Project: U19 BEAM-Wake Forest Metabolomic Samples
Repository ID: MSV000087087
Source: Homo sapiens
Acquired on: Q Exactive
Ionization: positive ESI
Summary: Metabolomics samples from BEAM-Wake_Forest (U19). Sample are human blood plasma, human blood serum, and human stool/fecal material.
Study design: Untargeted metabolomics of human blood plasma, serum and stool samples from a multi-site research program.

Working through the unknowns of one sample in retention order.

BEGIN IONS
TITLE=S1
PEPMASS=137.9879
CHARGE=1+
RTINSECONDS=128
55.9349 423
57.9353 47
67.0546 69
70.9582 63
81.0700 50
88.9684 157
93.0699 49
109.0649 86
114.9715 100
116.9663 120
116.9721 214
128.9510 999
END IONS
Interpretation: Reads as inorganic or metal-containing ion. Confidence 0.80.

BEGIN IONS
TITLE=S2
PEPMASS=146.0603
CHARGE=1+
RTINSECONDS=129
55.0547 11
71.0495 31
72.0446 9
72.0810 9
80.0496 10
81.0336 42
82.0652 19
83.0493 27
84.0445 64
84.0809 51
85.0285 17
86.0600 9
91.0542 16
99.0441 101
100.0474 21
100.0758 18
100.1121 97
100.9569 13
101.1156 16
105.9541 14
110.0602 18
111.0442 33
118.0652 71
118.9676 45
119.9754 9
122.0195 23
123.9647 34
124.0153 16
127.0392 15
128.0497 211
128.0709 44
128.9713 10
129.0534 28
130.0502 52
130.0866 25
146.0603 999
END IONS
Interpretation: Best ion formula, uncertain: C9H8NO+.

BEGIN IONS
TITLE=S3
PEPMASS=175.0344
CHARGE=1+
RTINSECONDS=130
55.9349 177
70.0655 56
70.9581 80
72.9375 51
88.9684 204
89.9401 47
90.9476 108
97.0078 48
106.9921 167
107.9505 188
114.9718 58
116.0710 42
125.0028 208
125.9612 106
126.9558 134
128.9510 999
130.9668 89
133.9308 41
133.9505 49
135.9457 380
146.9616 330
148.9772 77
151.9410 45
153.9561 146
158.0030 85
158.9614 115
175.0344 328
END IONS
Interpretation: Reads as inorganic or metal-containing ion. Confidence 0.80.

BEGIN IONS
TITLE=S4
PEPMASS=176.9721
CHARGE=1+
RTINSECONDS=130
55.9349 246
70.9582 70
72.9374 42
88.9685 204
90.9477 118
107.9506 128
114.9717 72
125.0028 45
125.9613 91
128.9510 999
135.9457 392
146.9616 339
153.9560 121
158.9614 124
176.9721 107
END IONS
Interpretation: Reads as inorganic or metal-containing ion. Confidence 0.80.

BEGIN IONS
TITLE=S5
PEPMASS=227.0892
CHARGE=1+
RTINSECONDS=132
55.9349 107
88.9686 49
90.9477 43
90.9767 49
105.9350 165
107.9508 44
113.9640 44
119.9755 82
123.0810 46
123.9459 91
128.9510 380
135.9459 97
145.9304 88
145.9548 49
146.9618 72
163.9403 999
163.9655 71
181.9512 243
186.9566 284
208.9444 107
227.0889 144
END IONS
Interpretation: Reads as inorganic or metal-containing ion. Confidence 0.80.

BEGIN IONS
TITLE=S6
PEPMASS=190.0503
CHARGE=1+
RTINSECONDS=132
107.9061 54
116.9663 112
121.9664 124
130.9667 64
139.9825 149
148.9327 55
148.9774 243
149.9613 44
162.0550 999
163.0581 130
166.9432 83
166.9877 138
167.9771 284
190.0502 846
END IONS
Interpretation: [M+H]+ of C10H7NO3; best candidate, uncertain: Kynurenic acid, O=C(O)c1cc(=O)c2ccccc2[nH]1.

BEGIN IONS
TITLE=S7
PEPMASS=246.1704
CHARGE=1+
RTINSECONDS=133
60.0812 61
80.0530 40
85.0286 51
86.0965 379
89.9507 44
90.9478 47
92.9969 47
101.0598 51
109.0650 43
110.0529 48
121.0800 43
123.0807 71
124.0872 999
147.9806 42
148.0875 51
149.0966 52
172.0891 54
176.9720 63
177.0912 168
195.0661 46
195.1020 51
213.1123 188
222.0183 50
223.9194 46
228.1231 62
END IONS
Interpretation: The ion is C12H24NO4+. A better scan would help confirm this.

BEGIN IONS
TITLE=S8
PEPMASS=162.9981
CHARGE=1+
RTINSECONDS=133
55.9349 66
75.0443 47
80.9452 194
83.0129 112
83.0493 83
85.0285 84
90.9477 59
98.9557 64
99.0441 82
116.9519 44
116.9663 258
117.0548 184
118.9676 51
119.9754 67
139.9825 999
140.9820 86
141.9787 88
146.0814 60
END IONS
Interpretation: Reads as inorganic or metal-containing ion. A better scan would help confirm this. Confidence 0.78.

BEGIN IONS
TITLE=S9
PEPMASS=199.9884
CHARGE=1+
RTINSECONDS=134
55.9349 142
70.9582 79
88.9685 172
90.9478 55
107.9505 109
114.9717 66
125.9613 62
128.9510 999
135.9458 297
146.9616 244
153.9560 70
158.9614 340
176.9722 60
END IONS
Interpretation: Reads as inorganic or metal-containing ion. Confidence 0.80.

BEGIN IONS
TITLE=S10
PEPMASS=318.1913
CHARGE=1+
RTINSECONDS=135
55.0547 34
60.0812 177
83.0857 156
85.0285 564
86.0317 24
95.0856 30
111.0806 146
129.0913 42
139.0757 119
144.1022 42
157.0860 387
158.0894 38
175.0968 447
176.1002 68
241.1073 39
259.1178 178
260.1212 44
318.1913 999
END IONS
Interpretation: A weak lead: CAR 8:1;O2, C15H27NO6, [M+H]+. Confidence 0.52.
Peaks:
  55.0547: C4H7+
  60.0812: C3H10N+
  83.0857: C6H11+
  85.0285: C4H5O2+
  95.0856: C7H11+
  111.0806: C7H11O+
  129.0913: C7H13O2+
  139.0757: C8H11O2+
  144.1022: C7H14NO2+
  157.0860: C8H13O3+
  175.0968: C8H15O4+
  241.1073: C12H17O5+
  259.1178: C12H19O6+
  318.1913: C15H28NO6+ precursor

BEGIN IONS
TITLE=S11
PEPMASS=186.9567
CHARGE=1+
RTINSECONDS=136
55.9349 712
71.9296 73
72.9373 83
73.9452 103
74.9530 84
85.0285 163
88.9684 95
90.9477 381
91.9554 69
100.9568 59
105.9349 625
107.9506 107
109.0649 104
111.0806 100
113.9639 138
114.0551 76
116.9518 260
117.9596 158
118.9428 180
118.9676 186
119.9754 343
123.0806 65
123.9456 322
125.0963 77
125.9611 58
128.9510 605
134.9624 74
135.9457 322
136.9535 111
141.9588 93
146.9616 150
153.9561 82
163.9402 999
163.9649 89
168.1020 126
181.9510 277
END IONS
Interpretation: Reads as inorganic or metal-containing ion. Confidence 0.80.

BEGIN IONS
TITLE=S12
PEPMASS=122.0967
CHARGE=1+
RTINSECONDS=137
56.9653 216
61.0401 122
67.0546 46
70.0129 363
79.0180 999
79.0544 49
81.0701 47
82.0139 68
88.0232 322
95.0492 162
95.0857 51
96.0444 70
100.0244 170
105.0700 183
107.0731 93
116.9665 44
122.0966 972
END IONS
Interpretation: The ion is C8H12N+. May be an in-source fragment. Some main peaks are unassigned, so the spectrum may be mixed.

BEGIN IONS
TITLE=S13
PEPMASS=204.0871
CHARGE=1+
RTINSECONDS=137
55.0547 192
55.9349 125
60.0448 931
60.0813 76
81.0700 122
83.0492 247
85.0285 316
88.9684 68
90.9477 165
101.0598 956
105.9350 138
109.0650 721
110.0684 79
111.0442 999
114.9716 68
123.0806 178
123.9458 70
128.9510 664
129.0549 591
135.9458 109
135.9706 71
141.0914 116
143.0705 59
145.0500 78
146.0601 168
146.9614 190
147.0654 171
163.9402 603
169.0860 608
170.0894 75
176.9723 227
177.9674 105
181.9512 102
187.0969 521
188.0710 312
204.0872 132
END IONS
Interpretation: Best ion formula, uncertain: C8H14NO5+. The call may need more than this one scan. Confidence 0.66.
Possible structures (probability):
  N-Acetyl-glucopyranosylamine, CC(=O)NC1OC(CO)C(O)C(O)C1O as [M+H-H2O]+ (6%)
  CC(=O)NC1=CC(O)C(O)C(CO)O1 as [M+H]+ (4%)
  something else (90%)
Peaks:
  55.0547: C4H7+
  60.0448: C2H6NO+
  60.0813: C3H10N+
  81.0700: C6H9+
  83.0492: C5H7O+
  85.0285: C4H5O2+
  101.0598: C5H9O2+
  109.0650: C7H9O+
  111.0442: C6H7O2+
  129.0549: C6H9O3+
  143.0705: C7H11O3+
  145.0500: C6H9O4+
  147.0654: C6H11O4+
  204.0872: C8H14NO5+ precursor

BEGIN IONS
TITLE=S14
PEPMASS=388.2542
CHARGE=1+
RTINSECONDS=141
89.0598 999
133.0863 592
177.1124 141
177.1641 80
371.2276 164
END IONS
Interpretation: [M+NH4]+ of C16H34O9, probably Octaethylene glycol, OCCOCCOCCOCCOCCOCCOCCOCCO. Confidence 0.74.
Possible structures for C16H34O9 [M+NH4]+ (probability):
  Octaethylene glycol, OCCOCCOCCOCCOCCOCCOCCOCCO (74%)
  something else (26%)
Peaks:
  89.0598: C4H9O2+ (piece *CCOCCO)
  133.0863: C6H13O3+ (piece *CCOCCOCCO)
  177.1124: C8H17O4+ (piece *CCOCCOCCOCCO)
  177.1641: C13H21+
  371.2276: C16H35O9+

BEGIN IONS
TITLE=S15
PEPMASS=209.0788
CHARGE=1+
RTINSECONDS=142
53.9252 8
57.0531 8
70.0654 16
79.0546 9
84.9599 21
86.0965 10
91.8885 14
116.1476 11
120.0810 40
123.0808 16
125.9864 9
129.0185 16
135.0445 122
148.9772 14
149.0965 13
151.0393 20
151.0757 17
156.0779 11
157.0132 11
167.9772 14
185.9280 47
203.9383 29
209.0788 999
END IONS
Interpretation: By mass alone: 129.0185 C5H5O4+, 123.0808 C8H11O+, 79.0546 C6H7+, 70.0654 C4H8N+.

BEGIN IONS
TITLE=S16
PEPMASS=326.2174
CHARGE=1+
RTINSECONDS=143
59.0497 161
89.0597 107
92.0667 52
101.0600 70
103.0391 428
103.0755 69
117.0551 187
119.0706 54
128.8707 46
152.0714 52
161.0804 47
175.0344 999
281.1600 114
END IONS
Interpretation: Best ion formula, uncertain: C14H32NO7+. A better scan would help confirm this. Some main peaks are unassigned, so the spectrum may be mixed.
